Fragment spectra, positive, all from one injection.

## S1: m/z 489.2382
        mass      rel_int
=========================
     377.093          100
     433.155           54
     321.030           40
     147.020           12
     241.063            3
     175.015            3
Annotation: Best ion formula, uncertain: C22H43KO7P+. Another ion of the same compound would help confirm this. Much of the strong signal is not assigned to this ion. Retention 2.1 min.

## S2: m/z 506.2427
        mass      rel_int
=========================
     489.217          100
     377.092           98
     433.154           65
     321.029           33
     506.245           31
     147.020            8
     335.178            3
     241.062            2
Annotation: Ion C23H42NO7P2+, likely [M+NH4]+ of C23H38O7P2; structure open. Estimated probability 0.81. Retention 2.1 min.
Possible structures for C23H38O7P2 [M+NH4]+ (probability): 0.18 CC(C)(C)c1cc(C(C)(C)C)c(OP2OCC3(CO2)COP(=O)(O)OC3)c(C(C)(C)C)c1 (in silico); 0.82 not listed
Annotated peaks: m/z 147.020 C5H8O3P+; m/z 321.029 C11H15O7P2+ (C12H27N lost); m/z 377.092 C15H23O7P2+ (C8H19N lost); m/z 433.154 C19H31O7P2+ (C4H11N lost); m/z 489.217 C23H39O7P2+ (NH3 lost); m/z 506.245 C23H42NO7P2+ (precursor)

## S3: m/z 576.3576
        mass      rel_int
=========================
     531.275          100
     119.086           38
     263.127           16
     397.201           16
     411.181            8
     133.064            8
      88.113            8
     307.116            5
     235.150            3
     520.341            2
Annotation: Small ions: 119.086 C9H11+, 88.113 C5H14N+. Retention 2.1 min.

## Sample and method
Run type: pooled QC
Dataset: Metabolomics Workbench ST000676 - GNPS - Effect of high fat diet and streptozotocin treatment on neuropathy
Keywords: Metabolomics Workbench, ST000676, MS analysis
